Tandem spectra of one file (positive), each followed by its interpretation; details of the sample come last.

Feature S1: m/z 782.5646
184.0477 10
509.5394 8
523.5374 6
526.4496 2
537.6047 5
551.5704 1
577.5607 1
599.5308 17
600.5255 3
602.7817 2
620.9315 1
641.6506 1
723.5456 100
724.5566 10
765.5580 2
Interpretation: Ion formula C42H82NNaO8P+; adduct and structure open. A better scan would help confirm this. Some main peaks are unassigned, so the spectrum may be mixed. RT 86.0 min.

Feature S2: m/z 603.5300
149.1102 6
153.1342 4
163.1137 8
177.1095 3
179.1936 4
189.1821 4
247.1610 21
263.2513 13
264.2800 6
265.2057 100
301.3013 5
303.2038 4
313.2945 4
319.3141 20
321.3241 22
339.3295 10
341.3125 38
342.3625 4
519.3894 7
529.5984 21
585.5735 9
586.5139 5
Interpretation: Ion formula C39H71O4+; adduct and structure open. A better scan would help confirm this. Some main peaks are unassigned, so the spectrum may be mixed. RT 86.2 min.

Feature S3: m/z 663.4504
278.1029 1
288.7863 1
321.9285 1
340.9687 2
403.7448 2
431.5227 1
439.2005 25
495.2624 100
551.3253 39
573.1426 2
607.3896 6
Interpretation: Likely Tris(2,4-di-tert-butylphenyl)phosphate, CC(C)(C)c1ccc(OP(=O)(Oc2ccc(C(C)(C)C)cc2C(C)(C)C)Oc2ccc(C(C)(C)C)cc2C(C)(C)C)c(C(C)(C)C)c1 or a close isomer (C42H63O4P, [M+H]+). Likely class: Organic phosphoric acids and derivatives. Estimated probability 0.75. RT 86.3 min.
Peaks:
- m/z 439.2005 C26H32O4P+
- m/z 495.2624 C30H40O4P+
- m/z 551.3253 C34H48O4P+
- m/z 607.3896 C38H56O4P+ (C4H8 lost)
Candidates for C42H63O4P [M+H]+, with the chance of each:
- Tris(2,4-di-tert-butylphenyl)phosphate, CC(C)(C)c1ccc(OP(=O)(Oc2ccc(C(C)(C)C)cc2C(C)(C)C)Oc2ccc(C(C)(C)C)cc2C(C)(C)C)c(C(C)(C)C)c1 0.43
- tris(3,5-ditert-butylphenyl) phosphate, CC(C)(C)c1cc(OP(=O)(Oc2cc(C(C)(C)C)cc(C(C)(C)C)c2)Oc2cc(C(C)(C)C)cc(C(C)(C)C)c2)cc(C(C)(C)C)c1 0.04
- other 0.53

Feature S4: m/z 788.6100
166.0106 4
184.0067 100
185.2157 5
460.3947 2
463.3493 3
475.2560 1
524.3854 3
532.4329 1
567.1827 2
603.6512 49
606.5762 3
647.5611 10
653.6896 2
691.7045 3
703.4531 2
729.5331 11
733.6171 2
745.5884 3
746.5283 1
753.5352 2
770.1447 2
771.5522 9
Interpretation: Ion formula probably C44H87NO8P+. A better scan would help confirm this. Estimated probability 0.68. RT 86.3 min.

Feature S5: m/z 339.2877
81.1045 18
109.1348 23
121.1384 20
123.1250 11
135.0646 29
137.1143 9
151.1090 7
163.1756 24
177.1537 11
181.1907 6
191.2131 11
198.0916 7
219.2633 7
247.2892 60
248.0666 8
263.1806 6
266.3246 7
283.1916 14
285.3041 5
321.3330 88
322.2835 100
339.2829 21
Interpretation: Ion formula probably C21H39O3+. A better scan would help confirm this. Some main peaks are unassigned, so the spectrum may be mixed. RT 86.6 min.

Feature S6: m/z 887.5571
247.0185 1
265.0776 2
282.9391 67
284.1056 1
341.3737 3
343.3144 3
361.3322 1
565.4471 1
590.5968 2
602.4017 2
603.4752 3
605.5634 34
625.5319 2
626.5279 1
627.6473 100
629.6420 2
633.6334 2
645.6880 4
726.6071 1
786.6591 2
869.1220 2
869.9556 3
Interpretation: Ion formula probably C47H84O13P+. A better scan would help confirm this. RT 86.7 min.

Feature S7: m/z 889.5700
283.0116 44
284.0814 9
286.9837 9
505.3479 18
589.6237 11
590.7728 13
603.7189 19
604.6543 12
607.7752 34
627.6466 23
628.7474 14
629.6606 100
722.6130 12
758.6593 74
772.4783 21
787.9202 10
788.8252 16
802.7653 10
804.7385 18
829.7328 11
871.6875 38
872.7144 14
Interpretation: Ion formula probably C47H84O13P+. The selected precursor is its M+2 isotope peak. RT 86.8 min.

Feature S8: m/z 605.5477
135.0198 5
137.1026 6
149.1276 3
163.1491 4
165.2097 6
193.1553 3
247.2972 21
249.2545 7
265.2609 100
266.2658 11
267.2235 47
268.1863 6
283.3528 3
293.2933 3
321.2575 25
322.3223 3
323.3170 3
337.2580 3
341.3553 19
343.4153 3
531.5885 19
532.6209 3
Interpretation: Ion formula probably C39H73O4+. RT 86.9 min.

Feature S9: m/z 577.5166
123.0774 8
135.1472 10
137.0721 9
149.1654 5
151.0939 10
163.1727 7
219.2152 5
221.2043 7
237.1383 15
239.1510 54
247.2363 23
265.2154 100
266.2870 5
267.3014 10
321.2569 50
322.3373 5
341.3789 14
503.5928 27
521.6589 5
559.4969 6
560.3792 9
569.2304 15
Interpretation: Ion formula probably C37H69O4+. RT 87.0 min.

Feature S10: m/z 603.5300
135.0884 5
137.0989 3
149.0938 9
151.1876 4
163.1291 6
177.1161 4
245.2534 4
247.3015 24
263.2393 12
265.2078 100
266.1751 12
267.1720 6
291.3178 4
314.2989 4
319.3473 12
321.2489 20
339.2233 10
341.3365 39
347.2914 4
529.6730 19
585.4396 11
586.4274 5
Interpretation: Ion formula probably C39H71O4+. A better scan would help confirm this. Some main peaks are unassigned, so the spectrum may be mixed. RT 87.3 min.

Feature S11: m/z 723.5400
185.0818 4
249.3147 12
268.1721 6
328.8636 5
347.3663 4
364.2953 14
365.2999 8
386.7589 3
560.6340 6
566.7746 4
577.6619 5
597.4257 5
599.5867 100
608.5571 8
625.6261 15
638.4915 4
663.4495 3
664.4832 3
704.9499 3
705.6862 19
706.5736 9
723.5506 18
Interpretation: Tentative formulas, best first: C41H76N2O6P+ (43% of fragment height). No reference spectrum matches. RT 87.7 min.

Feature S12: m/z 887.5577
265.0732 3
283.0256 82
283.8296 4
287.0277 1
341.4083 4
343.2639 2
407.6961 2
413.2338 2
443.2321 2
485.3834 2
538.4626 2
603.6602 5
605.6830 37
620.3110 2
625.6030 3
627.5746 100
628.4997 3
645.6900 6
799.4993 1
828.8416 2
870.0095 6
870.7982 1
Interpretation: Ion formula probably C47H84O13P+. A better scan would help confirm this. RT 87.8 min.

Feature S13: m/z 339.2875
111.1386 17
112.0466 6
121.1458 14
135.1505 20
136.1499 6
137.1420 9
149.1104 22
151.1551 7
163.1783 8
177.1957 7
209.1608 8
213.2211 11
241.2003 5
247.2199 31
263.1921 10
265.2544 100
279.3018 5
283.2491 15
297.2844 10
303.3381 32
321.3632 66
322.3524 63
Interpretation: Ion formula C21H39O3+; adduct and structure open. A better scan would help confirm this. Some main peaks are unassigned, so the spectrum may be mixed. RT 88.0 min.

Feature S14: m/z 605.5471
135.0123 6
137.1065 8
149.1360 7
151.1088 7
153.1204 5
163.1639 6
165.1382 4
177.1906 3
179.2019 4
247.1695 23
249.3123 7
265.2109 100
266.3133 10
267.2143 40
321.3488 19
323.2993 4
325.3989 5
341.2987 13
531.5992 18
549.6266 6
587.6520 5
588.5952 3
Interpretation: Ion formula probably C39H73O4+. RT 88.0 min.

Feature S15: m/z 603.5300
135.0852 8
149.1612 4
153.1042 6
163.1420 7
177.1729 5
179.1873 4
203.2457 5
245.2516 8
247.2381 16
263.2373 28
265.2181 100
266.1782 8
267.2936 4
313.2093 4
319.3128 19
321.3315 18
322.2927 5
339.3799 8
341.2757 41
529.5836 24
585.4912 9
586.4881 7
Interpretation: Ion formula probably C39H71O4+. A better scan would help confirm this. RT 88.4 min.

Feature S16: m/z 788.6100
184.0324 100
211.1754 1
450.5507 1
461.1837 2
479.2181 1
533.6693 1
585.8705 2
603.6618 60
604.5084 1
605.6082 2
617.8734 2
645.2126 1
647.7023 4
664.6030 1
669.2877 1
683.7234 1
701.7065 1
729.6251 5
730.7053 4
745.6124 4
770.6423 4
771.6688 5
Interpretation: Ion formula probably C44H87NO8P+. A better scan would help confirm this. RT 88.5 min.

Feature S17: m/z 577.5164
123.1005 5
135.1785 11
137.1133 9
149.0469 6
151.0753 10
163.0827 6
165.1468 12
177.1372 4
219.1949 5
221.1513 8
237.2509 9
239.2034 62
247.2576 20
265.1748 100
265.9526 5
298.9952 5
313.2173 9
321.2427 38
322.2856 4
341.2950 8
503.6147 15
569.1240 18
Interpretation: Ion formula C37H69O4+; adduct and structure open. A better scan would help confirm this. RT 88.5 min.

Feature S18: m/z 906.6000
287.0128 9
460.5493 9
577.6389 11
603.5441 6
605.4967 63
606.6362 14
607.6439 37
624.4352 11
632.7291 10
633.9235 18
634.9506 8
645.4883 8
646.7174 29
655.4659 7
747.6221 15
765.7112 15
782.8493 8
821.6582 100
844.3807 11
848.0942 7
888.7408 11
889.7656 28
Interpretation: Ion formula probably C47H89NO13P+. Another ion of the same compound would help confirm this. Some main peaks are unassigned, so the spectrum may be mixed. RT 88.9 min.

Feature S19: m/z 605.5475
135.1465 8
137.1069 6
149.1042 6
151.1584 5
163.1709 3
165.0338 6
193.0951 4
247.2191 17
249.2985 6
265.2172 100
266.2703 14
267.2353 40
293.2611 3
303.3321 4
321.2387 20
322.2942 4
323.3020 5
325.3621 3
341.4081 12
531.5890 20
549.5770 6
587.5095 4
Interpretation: Ion formula C39H73O4+; adduct and structure open. A better scan would help confirm this. RT 89.1 min.

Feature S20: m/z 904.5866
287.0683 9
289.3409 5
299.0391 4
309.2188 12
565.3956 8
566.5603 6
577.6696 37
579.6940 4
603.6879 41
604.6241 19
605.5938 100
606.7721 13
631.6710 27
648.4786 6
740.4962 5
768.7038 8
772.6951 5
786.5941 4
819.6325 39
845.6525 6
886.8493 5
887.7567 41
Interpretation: Ion formula probably C47H87NO13P+. RT 89.1 min.

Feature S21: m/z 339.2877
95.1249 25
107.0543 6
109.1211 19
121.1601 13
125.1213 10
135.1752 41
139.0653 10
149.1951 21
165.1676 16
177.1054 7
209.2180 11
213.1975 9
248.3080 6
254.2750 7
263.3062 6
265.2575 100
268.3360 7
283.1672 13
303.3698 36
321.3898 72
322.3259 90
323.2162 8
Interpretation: Ion formula C21H39O3+; adduct and structure open. A better scan would help confirm this. Some main peaks are unassigned, so the spectrum may be mixed. RT 89.2 min.

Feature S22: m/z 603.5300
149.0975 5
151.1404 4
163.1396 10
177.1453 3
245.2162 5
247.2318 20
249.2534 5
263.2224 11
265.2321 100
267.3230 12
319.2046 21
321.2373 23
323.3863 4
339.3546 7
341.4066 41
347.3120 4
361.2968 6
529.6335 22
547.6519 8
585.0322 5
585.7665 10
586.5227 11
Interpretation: Ion formula C39H71O4+; adduct and structure open. A better scan would help confirm this. Some main peaks are unassigned, so the spectrum may be mixed. RT 89.5 min.

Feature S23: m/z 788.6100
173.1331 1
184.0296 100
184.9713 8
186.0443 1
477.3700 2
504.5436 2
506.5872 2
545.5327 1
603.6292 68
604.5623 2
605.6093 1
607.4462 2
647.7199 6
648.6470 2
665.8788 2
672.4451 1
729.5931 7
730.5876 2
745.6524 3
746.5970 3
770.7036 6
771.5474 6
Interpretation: A weak lead: PC 36:1, C44H86NO8P, [M+H]+. A better scan would help confirm this. Estimated probability 0.62. RT 89.5 min.

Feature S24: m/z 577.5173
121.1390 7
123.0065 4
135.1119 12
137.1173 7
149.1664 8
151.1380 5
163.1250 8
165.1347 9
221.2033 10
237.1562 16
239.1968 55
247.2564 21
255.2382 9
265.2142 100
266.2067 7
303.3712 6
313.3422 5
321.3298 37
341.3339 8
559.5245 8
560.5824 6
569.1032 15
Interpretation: Ion formula probably C37H69O4+. A better scan would help confirm this. RT 89.6 min.

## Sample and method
Organism or sample type: Homo sapiens
MS platform: LTQ Orbitrap Velos
Preparation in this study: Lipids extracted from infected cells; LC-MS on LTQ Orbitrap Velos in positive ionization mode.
Treatment: icSARS-CoV infection
Strain: 2B4
Time: 36 h post-infection
Method: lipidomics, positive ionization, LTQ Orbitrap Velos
Material: cells
Dose: MOI 5
Study: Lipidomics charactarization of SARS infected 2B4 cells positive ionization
Keywords: proteomics
